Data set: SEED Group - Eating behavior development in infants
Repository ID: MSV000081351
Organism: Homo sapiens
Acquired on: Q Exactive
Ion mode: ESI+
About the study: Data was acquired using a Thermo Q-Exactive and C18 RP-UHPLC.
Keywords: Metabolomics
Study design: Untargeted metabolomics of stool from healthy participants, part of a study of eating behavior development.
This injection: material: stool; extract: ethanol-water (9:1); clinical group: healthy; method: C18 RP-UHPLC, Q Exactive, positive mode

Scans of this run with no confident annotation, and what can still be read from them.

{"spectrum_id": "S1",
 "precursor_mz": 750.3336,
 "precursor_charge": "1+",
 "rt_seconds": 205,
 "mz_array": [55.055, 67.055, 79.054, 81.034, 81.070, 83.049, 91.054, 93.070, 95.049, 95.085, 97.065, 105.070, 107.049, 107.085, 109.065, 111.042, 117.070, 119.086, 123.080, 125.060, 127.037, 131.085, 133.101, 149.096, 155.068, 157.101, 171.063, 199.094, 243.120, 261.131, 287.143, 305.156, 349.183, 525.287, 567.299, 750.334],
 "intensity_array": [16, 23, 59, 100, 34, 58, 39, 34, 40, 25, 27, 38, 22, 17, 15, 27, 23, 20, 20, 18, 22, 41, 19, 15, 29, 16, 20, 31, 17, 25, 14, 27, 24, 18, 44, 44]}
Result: Low-mass fragments fit 157.101 C12H13+, 149.096 C10H13O+, 131.085 C10H11+, 125.060 C7H9O2+, 123.080 C8H11O+, 119.086 C9H11+, 117.070 C9H9+, 109.065 C7H9O+, 107.085 C8H11+, 107.049 C7H7O+, 105.070 C8H9+, 97.065 C6H9O+, 95.085 C7H11+, 95.049 C6H7O+, 93.070 C7H9+, 91.054 C7H7+, 83.049 C5H7O+, 81.070 C6H9+, 81.034 C5H5O+, 79.054 C6H7+, 67.055 C5H7+, 55.055 C4H7+. Commonly read as 91.054 (benzyl or tropylium), though other structures fit.

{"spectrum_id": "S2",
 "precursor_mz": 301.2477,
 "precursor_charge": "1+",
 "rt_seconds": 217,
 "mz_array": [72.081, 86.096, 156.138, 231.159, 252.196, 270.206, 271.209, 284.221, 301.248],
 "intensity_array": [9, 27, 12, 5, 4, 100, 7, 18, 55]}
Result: C16H33N2O3+; most likely C16H32N2O3 as [M+H]+. No structure assigned. Confidence 0.91.
Candidates for C16H32N2O3 [M+H]+, with the chance of each: NCCCCNC(=O)CCCCCCCCCCC(=O)O (in silico) (0.06); CNCCCNC(=O)CCCCCCCCCCC(=O)O (in silico) (0.05); none of these (0.89)
Peaks: m/z 301.248 precursor; m/z 284.221 C16H30NO3+; m/z 270.206 C15H28NO3+; m/z 252.196 C15H26NO2+; m/z 156.138 C9H18NO+; m/z 86.096 C5H12N+; m/z 72.081 C4H10N+

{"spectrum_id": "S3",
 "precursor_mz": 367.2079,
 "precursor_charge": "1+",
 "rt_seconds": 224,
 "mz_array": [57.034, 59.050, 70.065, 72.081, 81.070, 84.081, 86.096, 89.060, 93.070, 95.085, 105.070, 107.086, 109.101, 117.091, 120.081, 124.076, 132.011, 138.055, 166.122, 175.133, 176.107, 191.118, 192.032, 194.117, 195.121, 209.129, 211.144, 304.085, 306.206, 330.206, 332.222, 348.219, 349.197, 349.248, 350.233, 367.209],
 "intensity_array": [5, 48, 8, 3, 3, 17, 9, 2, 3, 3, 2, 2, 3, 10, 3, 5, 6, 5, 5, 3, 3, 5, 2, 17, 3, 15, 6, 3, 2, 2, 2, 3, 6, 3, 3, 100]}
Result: Precursor loses H2O to 349.197. Low-mass fragments fit 138.055 C7H8NO2+, 124.076 C7H10NO+, 120.081 C8H10N+, 117.091 C6H13O2+, 109.101 C8H13+, 95.085 C7H11+, 93.070 C7H9+, 86.096 C5H12N+, 84.081 C5H10N+, 81.070 C6H9+, 72.081 C4H10N+, 70.065 C4H8N+, 59.050 C3H7O+, 57.034 C3H5O+. Commonly read as 86.096 (leucine or isoleucine immonium), 84.081 (lysine or pipecolate immonium), 70.065 (proline immonium), though other structures fit.

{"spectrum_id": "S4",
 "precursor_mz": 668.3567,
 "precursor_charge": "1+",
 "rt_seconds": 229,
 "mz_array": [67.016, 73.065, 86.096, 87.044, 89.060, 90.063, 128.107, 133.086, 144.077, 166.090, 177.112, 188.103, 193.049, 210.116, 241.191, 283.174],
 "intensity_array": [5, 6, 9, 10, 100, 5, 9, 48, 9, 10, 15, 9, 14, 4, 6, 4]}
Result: Low-mass fragments fit 144.077 C5H10N3O2+, 128.107 C7H14NO+, 89.060 C4H9O2+, 87.044 C4H7O2+, 86.096 C5H12N+, 73.065 C4H9O+. Commonly read as 89.060 (polyethylene glycol unit), though other structures fit.

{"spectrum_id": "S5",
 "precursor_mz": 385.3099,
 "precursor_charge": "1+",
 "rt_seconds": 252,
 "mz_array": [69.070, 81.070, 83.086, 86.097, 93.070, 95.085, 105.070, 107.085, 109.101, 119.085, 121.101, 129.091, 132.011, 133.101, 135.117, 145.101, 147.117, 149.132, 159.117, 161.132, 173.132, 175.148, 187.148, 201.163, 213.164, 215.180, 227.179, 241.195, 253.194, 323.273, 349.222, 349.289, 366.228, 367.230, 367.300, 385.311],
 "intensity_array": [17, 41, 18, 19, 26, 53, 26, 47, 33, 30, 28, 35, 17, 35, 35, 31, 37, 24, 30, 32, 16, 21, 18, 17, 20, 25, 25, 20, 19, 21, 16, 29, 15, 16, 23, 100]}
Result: Precursor loses H2O to 367.300, 2 H2O to 349.289. Low-mass fragments fit 173.132 C13H17+, 161.132 C12H17+, 159.117 C12H15+, 149.132 C11H17+, 147.117 C11H15+, 145.101 C11H13+, 135.117 C10H15+, 129.091 C7H13O2+, 119.085 C9H11+, 109.101 C8H13+, 107.085 C8H11+, 105.070 C8H9+, 95.085 C7H11+, 93.070 C7H9+, 86.097 C5H12N+, 83.086 C6H11+, 81.070 C6H9+, 69.070 C5H9+. Commonly read as 86.097 (leucine or isoleucine immonium), though other structures fit.

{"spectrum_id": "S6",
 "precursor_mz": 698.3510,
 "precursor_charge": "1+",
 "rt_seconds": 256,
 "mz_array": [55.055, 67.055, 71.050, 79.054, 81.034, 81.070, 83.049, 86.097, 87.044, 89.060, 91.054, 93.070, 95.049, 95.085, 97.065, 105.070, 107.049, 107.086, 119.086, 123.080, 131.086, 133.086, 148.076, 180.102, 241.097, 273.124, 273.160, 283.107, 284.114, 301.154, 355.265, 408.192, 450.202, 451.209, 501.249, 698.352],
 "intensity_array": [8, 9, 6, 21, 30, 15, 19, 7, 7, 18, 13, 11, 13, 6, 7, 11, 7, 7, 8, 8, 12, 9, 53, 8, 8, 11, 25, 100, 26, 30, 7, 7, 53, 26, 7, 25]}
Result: Low-mass fragments fit 131.086 C10H11+, 123.080 C8H11O+, 119.086 C9H11+, 107.086 C8H11+, 107.049 C7H7O+, 105.070 C8H9+, 97.065 C6H9O+, 95.085 C7H11+, 95.049 C6H7O+, 93.070 C7H9+, 91.054 C7H7+, 89.060 C4H9O2+, 87.044 C4H7O2+, 86.097 C5H12N+, 83.049 C5H7O+, 81.070 C6H9+, 81.034 C5H5O+, 79.054 C6H7+, 71.050 C4H7O+, 67.055 C5H7+, 55.055 C4H7+. Commonly read as 89.060 (polyethylene glycol unit), though other structures fit.

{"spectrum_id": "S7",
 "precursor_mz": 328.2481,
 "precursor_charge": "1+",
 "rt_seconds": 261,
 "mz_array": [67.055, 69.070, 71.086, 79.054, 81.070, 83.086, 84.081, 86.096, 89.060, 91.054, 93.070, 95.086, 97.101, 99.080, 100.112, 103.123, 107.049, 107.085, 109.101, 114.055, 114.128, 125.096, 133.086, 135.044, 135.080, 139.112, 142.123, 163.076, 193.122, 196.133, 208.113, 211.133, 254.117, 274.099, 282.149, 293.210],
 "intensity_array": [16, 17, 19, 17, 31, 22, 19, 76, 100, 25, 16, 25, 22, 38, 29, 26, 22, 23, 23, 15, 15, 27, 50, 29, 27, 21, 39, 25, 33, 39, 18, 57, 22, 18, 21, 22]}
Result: Ion formula C18H34NO4+; adduct and structure open. A better scan would help confirm this. Confidence 0.95.
Peaks: m/z 293.210 C18H29O3+; m/z 211.133 C12H19O3+; m/z 196.133 C11H18NO2+; m/z 163.076 C10H11O2+; m/z 142.123 C8H16NO+; m/z 139.112 C9H15O+; m/z 135.080 C9H11O+; m/z 135.044 C8H7O2+; m/z 125.096 C8H13O+; m/z 114.128 C7H16N+; m/z 114.055 C5H8NO2+; m/z 109.101 C8H13+; m/z 107.085 C8H11+; m/z 107.049 C7H7O+; m/z 100.112 C6H14N+; m/z 99.080 C6H11O+; m/z 97.101 C7H13+; m/z 95.086 C7H11+; m/z 93.070 C7H9+; m/z 91.054 C7H7+; m/z 86.096 C5H12N+; m/z 84.081 C5H10N+; m/z 83.086 C6H11+; m/z 81.070 C6H9+; m/z 79.054 C6H7+; m/z 71.086 C5H11+; m/z 69.070 C5H9+; m/z 67.055 C5H7+

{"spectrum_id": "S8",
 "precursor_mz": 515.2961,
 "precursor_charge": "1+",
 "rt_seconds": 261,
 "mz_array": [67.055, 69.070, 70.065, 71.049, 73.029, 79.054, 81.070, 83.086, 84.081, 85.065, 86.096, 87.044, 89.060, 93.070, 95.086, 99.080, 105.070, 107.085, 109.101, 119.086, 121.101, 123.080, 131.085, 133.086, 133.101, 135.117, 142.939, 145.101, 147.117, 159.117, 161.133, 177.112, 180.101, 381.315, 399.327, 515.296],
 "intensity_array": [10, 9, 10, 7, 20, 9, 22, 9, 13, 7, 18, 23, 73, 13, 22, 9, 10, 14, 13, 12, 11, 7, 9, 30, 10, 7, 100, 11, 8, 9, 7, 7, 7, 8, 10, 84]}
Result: Low-mass fragments fit 161.133 C12H17+, 159.117 C12H15+, 147.117 C11H15+, 145.101 C11H13+, 135.117 C10H15+, 131.085 C10H11+, 123.080 C8H11O+, 119.086 C9H11+, 109.101 C8H13+, 107.085 C8H11+, 105.070 C8H9+, 99.080 C6H11O+, 95.086 C7H11+, 93.070 C7H9+, 89.060 C4H9O2+, 87.044 C4H7O2+, 86.096 C5H12N+, 85.065 C5H9O+, 84.081 C5H10N+, 83.086 C6H11+, 81.070 C6H9+, 79.054 C6H7+, 73.029 C3H5O2+, 71.049 C4H7O+, 70.065 C4H8N+, 69.070 C5H9+, 67.055 C5H7+. Commonly read as 89.060 (polyethylene glycol unit), 86.096 (leucine or isoleucine immonium), though other structures fit.

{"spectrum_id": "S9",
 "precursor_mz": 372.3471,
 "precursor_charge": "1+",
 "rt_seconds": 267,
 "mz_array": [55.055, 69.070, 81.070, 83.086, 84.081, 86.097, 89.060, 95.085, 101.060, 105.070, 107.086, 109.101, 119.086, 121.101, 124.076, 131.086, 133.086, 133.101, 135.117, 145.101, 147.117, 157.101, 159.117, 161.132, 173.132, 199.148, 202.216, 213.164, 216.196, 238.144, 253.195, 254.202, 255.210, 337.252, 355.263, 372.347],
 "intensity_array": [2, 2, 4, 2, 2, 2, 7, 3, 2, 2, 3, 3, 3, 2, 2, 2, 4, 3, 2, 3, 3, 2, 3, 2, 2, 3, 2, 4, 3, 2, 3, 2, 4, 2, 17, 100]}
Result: Low-mass fragments fit 161.132 C12H17+, 159.117 C12H15+, 157.101 C12H13+, 147.117 C11H15+, 145.101 C11H13+, 135.117 C10H15+, 131.086 C10H11+, 124.076 C7H10NO+, 119.086 C9H11+, 109.101 C8H13+, 107.086 C8H11+, 105.070 C8H9+, 101.060 C5H9O2+, 95.085 C7H11+, 89.060 C4H9O2+, 86.097 C5H12N+, 84.081 C5H10N+, 83.086 C6H11+, 81.070 C6H9+, 69.070 C5H9+, 55.055 C4H7+. Commonly read as 89.060 (polyethylene glycol unit), though other structures fit.

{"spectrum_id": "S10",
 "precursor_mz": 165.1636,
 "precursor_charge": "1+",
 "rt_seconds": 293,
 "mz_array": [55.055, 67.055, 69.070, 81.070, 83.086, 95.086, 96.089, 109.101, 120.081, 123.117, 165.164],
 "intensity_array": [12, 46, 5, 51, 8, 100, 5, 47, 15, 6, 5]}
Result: Candidate ion formulas, none certain: C12H21+ (score 0.88, explains 74%). Under C12H21+: assigned ions: 123.117 C9H15+, 109.101 C8H13+, 95.086 C7H11+, 83.086 C6H11+, 81.070 C6H9+, 69.070 C5H9+, 67.055 C5H7+, 55.055 C4H7+. Precursor loses C4H8 to 109.101.

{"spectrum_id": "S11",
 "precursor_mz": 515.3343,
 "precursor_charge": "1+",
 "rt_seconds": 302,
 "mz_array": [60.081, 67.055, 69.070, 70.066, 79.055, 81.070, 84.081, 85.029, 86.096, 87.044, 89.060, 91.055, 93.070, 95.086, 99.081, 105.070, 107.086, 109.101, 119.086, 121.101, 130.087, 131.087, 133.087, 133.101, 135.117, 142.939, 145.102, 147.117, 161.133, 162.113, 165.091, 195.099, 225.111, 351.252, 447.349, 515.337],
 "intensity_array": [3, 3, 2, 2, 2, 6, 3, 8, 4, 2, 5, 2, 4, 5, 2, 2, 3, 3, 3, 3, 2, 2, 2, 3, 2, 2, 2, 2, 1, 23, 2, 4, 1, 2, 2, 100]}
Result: Low-mass fragments fit 162.113 C7H16NO3+, 161.133 C12H17+, 147.117 C11H15+, 135.117 C10H15+, 130.087 C6H12NO2+, 119.086 C9H11+, 109.101 C8H13+, 107.086 C8H11+, 105.070 C8H9+, 99.081 C6H11O+, 95.086 C7H11+, 93.070 C7H9+, 91.055 C7H7+, 89.060 C4H9O2+, 87.044 C4H7O2+, 86.096 C5H12N+, 85.029 C4H5O2+, 84.081 C5H10N+, 81.070 C6H9+, 79.055 C6H7+, 70.066 C4H8N+, 69.070 C5H9+, 67.055 C5H7+, 60.081 C3H10N+. Commonly read as 89.060 (polyethylene glycol unit), 86.096 (leucine or isoleucine immonium), 85.029 (the acylcarnitine marker), though other structures fit.

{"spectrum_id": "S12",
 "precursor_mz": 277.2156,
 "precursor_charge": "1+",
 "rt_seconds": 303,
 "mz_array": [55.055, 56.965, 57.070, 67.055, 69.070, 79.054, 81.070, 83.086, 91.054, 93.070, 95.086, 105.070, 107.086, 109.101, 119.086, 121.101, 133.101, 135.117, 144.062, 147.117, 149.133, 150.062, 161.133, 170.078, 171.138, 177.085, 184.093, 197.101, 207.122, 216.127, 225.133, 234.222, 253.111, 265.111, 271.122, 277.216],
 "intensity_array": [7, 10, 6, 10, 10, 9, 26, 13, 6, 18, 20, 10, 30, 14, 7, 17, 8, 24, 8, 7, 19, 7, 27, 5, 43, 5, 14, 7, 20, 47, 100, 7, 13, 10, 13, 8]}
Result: Ion formula C18H29O2+; adduct and structure open. Confidence 1.00.
Peaks: m/z 277.216 precursor; m/z 171.138 C10H19O2+; m/z 161.133 C12H17+; m/z 149.133 C11H17+; m/z 147.117 C11H15+; m/z 135.117 C10H15+; m/z 119.086 C9H11+; m/z 109.101 C8H13+; m/z 107.086 C8H11+; m/z 105.070 C8H9+; m/z 95.086 C7H11+; m/z 93.070 C7H9+; m/z 91.054 C7H7+; m/z 83.086 C6H11+; m/z 81.070 C6H9+; m/z 79.054 C6H7+; m/z 69.070 C5H9+; m/z 67.055 C5H7+; m/z 57.070 C4H9+; m/z 55.055 C4H7+

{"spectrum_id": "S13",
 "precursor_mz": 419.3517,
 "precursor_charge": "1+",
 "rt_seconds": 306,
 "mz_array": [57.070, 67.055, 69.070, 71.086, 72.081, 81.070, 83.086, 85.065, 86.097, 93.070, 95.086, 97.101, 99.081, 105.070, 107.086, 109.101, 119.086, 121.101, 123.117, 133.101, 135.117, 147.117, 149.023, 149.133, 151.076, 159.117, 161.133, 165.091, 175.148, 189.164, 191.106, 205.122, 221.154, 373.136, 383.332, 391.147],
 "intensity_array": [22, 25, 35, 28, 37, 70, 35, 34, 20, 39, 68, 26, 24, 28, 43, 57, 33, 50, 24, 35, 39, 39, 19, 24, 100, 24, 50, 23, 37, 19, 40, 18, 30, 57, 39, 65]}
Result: Precursor loses 2 H2O to 383.332. Low-mass fragments fit 161.133 C12H17+, 159.117 C12H15+, 149.133 C11H17+, 147.117 C11H15+, 135.117 C10H15+, 123.117 C9H15+, 119.086 C9H11+, 109.101 C8H13+, 107.086 C8H11+, 105.070 C8H9+, 99.081 C6H11O+, 97.101 C7H13+, 95.086 C7H11+, 93.070 C7H9+, 86.097 C5H12N+, 85.065 C5H9O+, 83.086 C6H11+, 81.070 C6H9+, 72.081 C4H10N+, 71.086 C5H11+, 69.070 C5H9+, 67.055 C5H7+, 57.070 C4H9+. Commonly read as 86.097 (leucine or isoleucine immonium), though other structures fit.

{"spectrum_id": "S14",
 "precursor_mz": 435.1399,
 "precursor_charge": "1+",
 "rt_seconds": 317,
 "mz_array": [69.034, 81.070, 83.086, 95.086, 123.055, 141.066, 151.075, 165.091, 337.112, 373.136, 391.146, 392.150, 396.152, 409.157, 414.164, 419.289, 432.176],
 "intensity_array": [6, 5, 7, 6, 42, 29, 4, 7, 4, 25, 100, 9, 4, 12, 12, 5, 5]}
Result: Low-mass fragments fit 141.066 C6H9N2O2+, 123.055 C6H7N2O+, 95.086 C7H11+, 83.086 C6H11+, 81.070 C6H9+, 69.034 C4H5O+.

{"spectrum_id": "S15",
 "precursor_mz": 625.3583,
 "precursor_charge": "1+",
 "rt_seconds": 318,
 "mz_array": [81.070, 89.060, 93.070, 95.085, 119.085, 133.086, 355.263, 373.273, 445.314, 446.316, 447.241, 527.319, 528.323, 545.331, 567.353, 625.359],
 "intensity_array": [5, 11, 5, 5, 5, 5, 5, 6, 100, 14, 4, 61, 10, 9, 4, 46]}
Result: Tentative composition C33H53O11+.

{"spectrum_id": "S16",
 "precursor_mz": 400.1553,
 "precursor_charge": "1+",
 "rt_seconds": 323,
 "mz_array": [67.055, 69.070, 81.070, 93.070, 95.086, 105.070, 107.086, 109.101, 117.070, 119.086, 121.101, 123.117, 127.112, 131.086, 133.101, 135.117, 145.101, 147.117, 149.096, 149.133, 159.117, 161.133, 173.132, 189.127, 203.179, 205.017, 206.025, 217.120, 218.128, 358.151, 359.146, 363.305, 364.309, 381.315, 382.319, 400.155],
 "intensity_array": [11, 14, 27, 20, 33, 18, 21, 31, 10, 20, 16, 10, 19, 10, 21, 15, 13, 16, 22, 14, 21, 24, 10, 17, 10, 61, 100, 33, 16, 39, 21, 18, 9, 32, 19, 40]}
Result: C20H27NNaO4S+; most likely C20H27NO4S as [M+Na]+. No structure assigned. This ion alone may not settle the call. Confidence 0.77.
Peaks: m/z 400.155 precursor; m/z 217.120 C12H18NaO2+; m/z 206.025 C8H9NNaO2S+; m/z 205.017 C8H8NNaO2S+•; m/z 203.179 C15H23+; m/z 189.127 C13H17O+; m/z 173.132 C13H17+; m/z 161.133 C12H17+; m/z 159.117 C12H15+; m/z 149.133 C11H17+; m/z 149.096 C10H13O+; m/z 147.117 C11H15+; m/z 145.101 C11H13+; m/z 135.117 C10H15+; m/z 131.086 C10H11+; m/z 127.112 C8H15O+; m/z 123.117 C9H15+; m/z 119.086 C9H11+; m/z 117.070 C9H9+; m/z 109.101 C8H13+; m/z 107.086 C8H11+; m/z 105.070 C8H9+; m/z 95.086 C7H11+; m/z 93.070 C7H9+; m/z 81.070 C6H9+; m/z 69.070 C5H9+; m/z 67.055 C5H7+
